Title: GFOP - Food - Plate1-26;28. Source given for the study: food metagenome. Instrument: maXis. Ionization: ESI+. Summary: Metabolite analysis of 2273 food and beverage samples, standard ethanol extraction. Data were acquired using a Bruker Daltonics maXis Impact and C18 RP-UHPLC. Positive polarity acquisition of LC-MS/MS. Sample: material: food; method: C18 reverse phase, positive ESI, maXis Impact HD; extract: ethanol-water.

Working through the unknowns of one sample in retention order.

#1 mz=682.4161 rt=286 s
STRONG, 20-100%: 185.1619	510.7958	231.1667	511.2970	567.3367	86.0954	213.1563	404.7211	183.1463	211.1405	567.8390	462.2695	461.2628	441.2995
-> Low-mass fragments fit 86.0954 C5H12N+. Possible markers: 86.0954 (leucine or isoleucine immonium).

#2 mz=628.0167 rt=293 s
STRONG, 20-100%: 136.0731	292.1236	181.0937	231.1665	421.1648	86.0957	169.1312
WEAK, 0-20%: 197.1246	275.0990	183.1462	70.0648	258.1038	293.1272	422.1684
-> Low-mass fragments fit 86.0957 C5H12N+, 70.0648 C4H8N+. Possible markers: 86.0957 (leucine or isoleucine immonium).

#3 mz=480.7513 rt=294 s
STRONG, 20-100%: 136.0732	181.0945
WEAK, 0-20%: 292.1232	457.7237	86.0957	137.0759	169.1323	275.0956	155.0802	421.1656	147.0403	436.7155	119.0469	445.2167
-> Low-mass fragments fit 86.0957 C5H12N+.

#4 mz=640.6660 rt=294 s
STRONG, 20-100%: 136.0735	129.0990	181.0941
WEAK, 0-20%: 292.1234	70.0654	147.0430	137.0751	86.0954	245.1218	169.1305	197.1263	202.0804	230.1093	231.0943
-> Low-mass fragments fit 86.0954 C5H12N+, 70.0654 C4H8N+.

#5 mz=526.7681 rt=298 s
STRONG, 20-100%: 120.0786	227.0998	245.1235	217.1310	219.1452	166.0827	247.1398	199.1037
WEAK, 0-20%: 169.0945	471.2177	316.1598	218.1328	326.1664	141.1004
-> Unknown.

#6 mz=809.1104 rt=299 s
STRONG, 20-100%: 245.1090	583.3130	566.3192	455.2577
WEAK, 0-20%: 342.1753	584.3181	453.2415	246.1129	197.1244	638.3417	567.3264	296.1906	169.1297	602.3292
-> Unassigned.

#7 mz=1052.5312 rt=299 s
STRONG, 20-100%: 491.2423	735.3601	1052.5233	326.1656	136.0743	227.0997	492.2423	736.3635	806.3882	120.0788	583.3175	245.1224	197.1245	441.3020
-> Best ion formula, uncertain: C52H70N13O11+. Confidence 0.74.
Peak assignments: 136.0743 = C6H8N4+•; 1052.5233 = precursor

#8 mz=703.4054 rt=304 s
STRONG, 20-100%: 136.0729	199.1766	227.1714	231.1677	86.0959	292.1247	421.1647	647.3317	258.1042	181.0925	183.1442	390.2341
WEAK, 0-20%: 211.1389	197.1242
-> Low-mass fragments fit 86.0959 C5H12N+. Possible markers: 86.0959 (leucine or isoleucine immonium).
